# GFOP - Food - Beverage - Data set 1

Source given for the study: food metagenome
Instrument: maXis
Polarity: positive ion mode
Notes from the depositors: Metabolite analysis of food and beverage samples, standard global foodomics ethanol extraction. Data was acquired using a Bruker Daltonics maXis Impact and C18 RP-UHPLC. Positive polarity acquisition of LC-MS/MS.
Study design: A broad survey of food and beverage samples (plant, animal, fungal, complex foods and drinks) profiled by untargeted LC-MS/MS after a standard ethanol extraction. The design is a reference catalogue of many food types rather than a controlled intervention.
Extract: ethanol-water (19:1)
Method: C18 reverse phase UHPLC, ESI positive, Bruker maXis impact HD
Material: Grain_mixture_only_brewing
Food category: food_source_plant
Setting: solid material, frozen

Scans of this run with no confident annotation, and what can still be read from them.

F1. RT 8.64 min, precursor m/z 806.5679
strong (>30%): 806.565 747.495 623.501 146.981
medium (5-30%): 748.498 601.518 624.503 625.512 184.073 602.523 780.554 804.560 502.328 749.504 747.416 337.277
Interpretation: Tentative composition C44H82NNaO8P+. Estimated probability 0.74.
Assigned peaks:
- 146.981: C2H5NaO4P+
- 747.495: C41H73NaO8P+

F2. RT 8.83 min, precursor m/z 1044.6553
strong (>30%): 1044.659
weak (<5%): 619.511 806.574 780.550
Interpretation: Tentatively Surfactin B, CC(C)CCCCCCCCC1CC(=O)NC(CCC(=O)O)C(=O)NC(CC(C)C)C(=O)NC(CC(C)C)C(=O)NC(C(C)C)C(=O)NC(CC(=O)O)C(=O)NC(CC(C)C)C(=O)NC(CC(C)C)C(=O)O1 or a related isomer (C52H91N7O13, [M+Na]+). Estimated probability 0.52.

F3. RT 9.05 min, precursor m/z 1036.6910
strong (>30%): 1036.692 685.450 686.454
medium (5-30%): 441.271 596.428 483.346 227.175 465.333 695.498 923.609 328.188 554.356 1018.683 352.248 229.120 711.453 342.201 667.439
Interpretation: C53H94N7O13+; most likely C53H93N7O13 as [M+H]+. No structure assigned. This scan alone may not settle the call. Estimated probability 0.92.
Assigned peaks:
- 229.120: C11H13N6+
- 352.248: C20H34NO4+
- 1018.683: C53H92N7O12+
- 1036.692: C53H94N7O13+ (precursor)
Structure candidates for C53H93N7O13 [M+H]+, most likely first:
- Surfactin C, CC(C)CCCCCCCCCC1CC(O)=NC(CCC(=O)O)C(O)=NC(CC(C)C)C(O)=NC(CC(C)C)C(O)=NC(C(C)C)C(O)=NC(CC(=O)O)C(O)=NC(CC(C)C)C(O)=NC(CC(C)C)C(=O)O1 (10%)
- CCCCCCCCCCCCC1CC(=O)NC(CCC(=O)O)C(=O)NC(CC(C)C)C(=O)NC(CC(C)C)C(=O)NC(C(C)C)C(=O)NC(CC(=O)O)C(=O)NC(CC(C)C)C(=O)NC(CC(C)C)C(=O)O1 (10%)
- CCC(C)CCCCCCCCC1CC(O)=NC(CCC(=O)O)C(O)=NC(CC(C)C)C(O)=NC(CC(C)C)C(O)=NC(C(C)C)C(O)=NC(CC(=O)O)C(O)=NC(CC(C)C)C(O)=NC(CC(C)C)C(=O)O1 (6%)
- CC(C)CCCCCCCCCCC1OC(=O)C(CC(C)C)NC(=O)C(CC(C)C)NC(=O)C(CC(=O)O)NC(=O)C(C(C)C)NC(=O)C(CC(C)C)NC(=O)C(CC(C)C)NC(=O)C(CCC(=O)O)NC1=O (3%)
- not listed (71%)

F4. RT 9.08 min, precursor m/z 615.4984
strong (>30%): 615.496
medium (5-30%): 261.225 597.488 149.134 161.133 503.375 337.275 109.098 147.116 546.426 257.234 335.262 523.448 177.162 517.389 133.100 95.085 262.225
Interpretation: The ion is C39H67O5+.

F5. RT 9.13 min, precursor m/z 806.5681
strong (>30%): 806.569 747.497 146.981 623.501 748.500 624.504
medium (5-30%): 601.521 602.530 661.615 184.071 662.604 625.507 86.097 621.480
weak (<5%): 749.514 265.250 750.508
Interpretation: Tentative composition C44H82NNaO8P+. Estimated probability 0.74.
Assigned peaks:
- 86.097: C5H12N+
- 146.981: C2H5NaO4P+
- 265.250: C16H34NaO+
- 601.521: C39H69O4+
- 661.615: C43H81O4+
- 747.497: C41H73NaO8P+
- 806.569: C44H82NNaO8P+ (precursor)

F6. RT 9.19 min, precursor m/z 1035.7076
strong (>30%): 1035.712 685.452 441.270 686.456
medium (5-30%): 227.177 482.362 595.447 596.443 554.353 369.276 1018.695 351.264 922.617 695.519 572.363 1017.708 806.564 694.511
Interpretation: Tentatively Halobacillin, CCCCCCCCCCCCC1CC(=O)NC(CCC(N)=O)C(=O)NC(CC(C)C)C(=O)NC(CC(C)C)C(=O)NC(C(C)C)C(=O)NC(CC(=O)O)C(=O)NC(CC(C)C)C(=O)NC(C(C)CC)C(=O)O1 or a related isomer (C53H94N8O12, [M+H]+). Estimated probability 0.52.
Assigned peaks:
- 351.264: C20H35N2O3+
- 596.443: C36H58N3O4+
- 922.617: C51H82N6O9+•
- 1035.712: C53H95N8O12+ (precursor)

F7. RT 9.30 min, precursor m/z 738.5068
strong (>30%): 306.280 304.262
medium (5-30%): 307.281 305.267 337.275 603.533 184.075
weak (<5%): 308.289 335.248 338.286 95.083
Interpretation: C41H73NO8P+; most likely C41H72NO8P as [M+H]+. No structure assigned. Likely class: Glycerophospholipids. Estimated probability 0.80.
Assigned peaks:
- 184.075: C12H10NO+
- 306.280: C20H36NO+
- 337.275: C21H37O3+
Structure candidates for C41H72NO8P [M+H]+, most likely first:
- CCC=CCC=CCC=CCCCCCCCC(=O)OCC(O)COP(=O)(O)OCCNC(=O)CCCCCCCC=CCC=CCCCCC (30%)
- not listed (70%)

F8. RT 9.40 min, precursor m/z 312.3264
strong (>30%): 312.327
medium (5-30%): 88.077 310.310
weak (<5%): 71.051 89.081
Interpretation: The ion is C20H42NO+. This scan alone may not settle the call.

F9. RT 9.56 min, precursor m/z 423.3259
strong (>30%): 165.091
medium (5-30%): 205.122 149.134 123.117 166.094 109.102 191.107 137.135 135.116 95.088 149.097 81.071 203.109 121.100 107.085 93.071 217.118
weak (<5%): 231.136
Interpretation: Tentative composition C29H43O2+. This scan alone may not settle the call. Estimated probability 0.88.
Assigned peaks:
- 81.071: C6H9+
- 93.071: C7H9+
- 107.085: C8H11+
- 109.102: C8H13+
- 123.117: C9H15+
- 165.091: C10H13O2+
- 191.107: C12H15O2+
- 205.122: C13H17O2+
Structure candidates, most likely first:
- Vatiquinone, CC(C)=CCCC(C)=CCCC(C)=CCCC(C)(O)CCC1=C(C)C(=O)C(C)=C(C)C1=O as [M+H-H2O]+ (20%)
- CC(C)=CCCC(C)=CC=CC(C)=CCCC1(C)CCc2c(C)c(O)c(C)c(C)c2O1 as [M+H]+ (14%)
- not listed (66%)

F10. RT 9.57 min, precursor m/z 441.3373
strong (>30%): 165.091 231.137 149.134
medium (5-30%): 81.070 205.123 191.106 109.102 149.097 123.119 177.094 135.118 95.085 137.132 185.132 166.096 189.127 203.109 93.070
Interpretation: C29H45O3+; most likely C29H44O3 as [M+H]+. No structure assigned. Likely class: Prenol lipids. Estimated probability 0.70.
Assigned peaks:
- 81.070: C6H9+
- 93.070: C7H9+
- 95.085: C7H11+
- 137.132: C10H17+
- 149.097: C10H13O+
- 165.091: C10H13O2+
- 185.132: C14H17+
- 189.127: C13H17O+
- 191.106: C12H15O2+
- 205.123: C13H17O2+
- 231.137: C15H19O2+
Structure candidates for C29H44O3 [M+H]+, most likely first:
- Vatiquinone, CC(C)=CCCC(C)=CCCC(C)=CCCC(C)(O)CCC1=C(C)C(=O)C(C)=C(C)C1=O (47%)
- 13'-hydroxy-alpha-tocotrienol, CC(=CCCC(C)=CCCC(C)=CCCC1(C)CCc2c(C)c(O)c(C)c(C)c2O1)CO (8%)
- CC(C)=CCCC(C)=CCCC(C)=CCCC1(C)CCc2c(CO)c(O)c(C)c(C)c2O1 (5%)
- not listed (40%)

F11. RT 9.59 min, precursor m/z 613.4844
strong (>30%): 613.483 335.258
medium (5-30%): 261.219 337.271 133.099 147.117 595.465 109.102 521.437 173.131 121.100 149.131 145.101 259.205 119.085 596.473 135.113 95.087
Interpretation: The ion is C39H65O5+. This scan alone may not settle the call.

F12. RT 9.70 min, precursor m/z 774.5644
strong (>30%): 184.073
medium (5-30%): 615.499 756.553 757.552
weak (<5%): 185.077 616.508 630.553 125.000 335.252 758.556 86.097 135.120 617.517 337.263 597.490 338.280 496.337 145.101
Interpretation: Tentatively the lipid PC 34:2;O (C42H80NO9P, [M+H]+). Estimated probability 0.80.
Assigned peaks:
- 184.073: C5H15NO4P+
- 615.499: C39H67O5+
- 616.508: C35H71NO5P+
- 756.553: C42H79NO8P+

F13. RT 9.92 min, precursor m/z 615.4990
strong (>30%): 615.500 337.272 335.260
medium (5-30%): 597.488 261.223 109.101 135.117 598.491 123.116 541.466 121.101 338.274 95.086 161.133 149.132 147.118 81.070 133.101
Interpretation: The ion is C39H67O5+. Estimated probability 1.00.
Assigned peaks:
- 81.070: C6H9+
- 95.086: C7H11+
- 109.101: C8H13+
- 121.101: C9H13+
- 123.116: C9H15+
- 133.101: C10H13+
- 135.117: C10H15+
- 147.118: C11H15+
- 149.132: C11H17+
- 161.133: C12H17+
- 261.223: C18H29O+
- 335.260: C21H35O3+
- 597.488: C39H65O4+
- 615.500: C39H67O5+ (precursor)

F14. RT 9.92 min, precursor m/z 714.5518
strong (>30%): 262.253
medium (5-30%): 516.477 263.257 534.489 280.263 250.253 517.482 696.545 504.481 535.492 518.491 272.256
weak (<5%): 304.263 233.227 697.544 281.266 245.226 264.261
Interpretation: Tentatively the lipid HexCer 34:2;O3 (C40H75NO9, [M+H]+). Estimated probability 0.53.
Assigned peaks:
- 233.227: C17H29+
- 250.253: C17H32N+
- 262.253: C18H32N+
- 280.263: C18H34NO+
- 304.263: C20H34NO+
- 516.477: C34H62NO2+
- 534.489: C34H64NO3+

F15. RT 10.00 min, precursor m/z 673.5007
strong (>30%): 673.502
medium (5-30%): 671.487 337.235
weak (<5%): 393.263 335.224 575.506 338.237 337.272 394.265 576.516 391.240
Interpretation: Tentative composition C39H70NaO7+.

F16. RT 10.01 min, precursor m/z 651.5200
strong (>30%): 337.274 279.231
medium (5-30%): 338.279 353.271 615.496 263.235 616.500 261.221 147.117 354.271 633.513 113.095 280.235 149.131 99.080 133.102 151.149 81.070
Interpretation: Tentative composition C39H71O7+.

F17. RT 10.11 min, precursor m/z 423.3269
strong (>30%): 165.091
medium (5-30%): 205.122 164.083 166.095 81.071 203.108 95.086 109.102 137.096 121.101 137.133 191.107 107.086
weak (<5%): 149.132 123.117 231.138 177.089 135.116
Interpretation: Tentative composition C29H43O2+. Estimated probability 0.69.
Assigned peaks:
- 81.071: C6H9+
- 95.086: C7H11+
- 107.086: C8H11+
- 109.102: C8H13+
- 121.101: C9H13+
- 123.117: C9H15+
- 137.096: C9H13O+
- 137.133: C10H17+
- 149.132: C11H17+
- 164.083: C10H12O2+•
- 165.091: C10H13O2+
- 191.107: C12H15O2+
- 205.122: C13H17O2+
- 231.138: C15H19O2+
Structure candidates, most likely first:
- Vatiquinone, CC(C)=CCCC(C)=CCCC(C)=CCCC(C)(O)CCC1=C(C)C(=O)C(C)=C(C)C1=O as [M+H-H2O]+ (7%)
- CC(C=CC1C(C)CCCC1(C)C)=CC=CC1(C)CCc2c(C)c(O)c(C)c(C)c2O1 as [M+H]+ (6%)
- CC(C)=CCCC(C)=CCCC(C)=CC=CC1(C)CCc2c(C)c(O)c(C)c(C)c2O1 as [M+H]+ (in silico) (4%)
- not listed (83%)

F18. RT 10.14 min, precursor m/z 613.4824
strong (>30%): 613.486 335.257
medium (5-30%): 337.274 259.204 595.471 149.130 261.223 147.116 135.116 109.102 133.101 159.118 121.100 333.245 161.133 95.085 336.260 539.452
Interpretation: The ion is C39H65O5+.

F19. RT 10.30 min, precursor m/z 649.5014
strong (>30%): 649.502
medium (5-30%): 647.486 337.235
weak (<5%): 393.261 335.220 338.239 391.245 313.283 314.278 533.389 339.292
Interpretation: Tentative composition C37H70NaO7+.

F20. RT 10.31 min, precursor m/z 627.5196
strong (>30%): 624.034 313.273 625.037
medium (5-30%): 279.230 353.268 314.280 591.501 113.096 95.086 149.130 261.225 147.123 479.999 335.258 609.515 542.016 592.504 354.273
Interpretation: Tentative composition C37H71O7+. This ion alone may not settle the call.

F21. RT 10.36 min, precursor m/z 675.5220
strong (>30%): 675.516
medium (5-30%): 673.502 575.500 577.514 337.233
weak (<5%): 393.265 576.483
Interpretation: Tentative composition C39H72NaO7+.

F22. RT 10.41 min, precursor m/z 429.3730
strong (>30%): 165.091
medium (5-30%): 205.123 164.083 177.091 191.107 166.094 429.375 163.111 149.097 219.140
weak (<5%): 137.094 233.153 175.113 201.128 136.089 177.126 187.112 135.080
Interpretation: C29H49O2+; most likely C29H48O2 as [M+H]+. No structure assigned. Estimated probability 0.74.
Assigned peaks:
- 149.097: C10H13O+
- 163.111: C11H15O+
- 164.083: C10H12O2+•
- 165.091: C10H13O2+
- 177.091: C11H13O2+
- 191.107: C12H15O2+
- 205.123: C13H17O2+
- 429.375: C29H49O2+ (precursor)
Structure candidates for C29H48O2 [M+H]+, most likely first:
- C=C(C)CCCC(C)CCCC(C)CCCC1(C)CCc2c(C)c(O)c(C)c(C)c2O1 (30%)
- C=C(C)C(CCC(C)CCCC(C)C)CCC1(C)CCc2c(C)c(O)c(C)c(C)c2O1 (3%)
- not listed (67%)

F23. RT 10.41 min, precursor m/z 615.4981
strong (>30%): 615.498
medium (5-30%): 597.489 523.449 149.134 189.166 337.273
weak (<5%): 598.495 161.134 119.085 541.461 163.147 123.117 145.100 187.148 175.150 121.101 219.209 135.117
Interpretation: Tentative composition C39H67O5+.
Assigned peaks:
- 119.085: C9H11+
- 121.101: C9H13+
- 123.117: C9H15+
- 135.117: C10H15+
- 149.134: C11H17+
- 187.148: C14H19+
- 337.273: C21H37O3+
- 523.449: C36H59O2+
- 541.461: C36H61O3+
- 597.489: C39H65O4+
- 615.498: C39H67O5+ (precursor)

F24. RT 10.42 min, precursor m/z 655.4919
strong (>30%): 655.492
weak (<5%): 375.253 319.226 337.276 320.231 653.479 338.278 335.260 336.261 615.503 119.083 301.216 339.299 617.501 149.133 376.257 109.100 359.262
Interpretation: C39H68NaO6+; most likely C39H68O6 as [M+Na]+. No structure assigned. Estimated probability 0.72.
Assigned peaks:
- 149.133: C11H17+
- 301.216: C20H29O2+
- 335.260: C21H35O3+
- 337.276: C21H37O3+
- 375.253: C23H35O4+
- 655.492: C39H68NaO6+ (precursor)

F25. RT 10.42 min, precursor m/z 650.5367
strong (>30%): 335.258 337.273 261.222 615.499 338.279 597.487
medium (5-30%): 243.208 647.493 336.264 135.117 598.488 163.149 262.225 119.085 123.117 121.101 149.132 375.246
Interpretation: C39H72NO6+; most likely C39H68O6 as [M+NH4]+. No structure assigned. Likely class: Glycerolipids. Estimated probability 0.91.
Assigned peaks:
- 119.085: C9H11+
- 121.101: C9H13+
- 123.117: C9H15+
- 135.117: C10H15+
- 149.132: C11H17+
- 163.149: C12H19+
- 261.222: C18H29O+
- 335.258: C21H35O3+
- 597.487: C39H65O4+
- 615.499: C39H67O5+
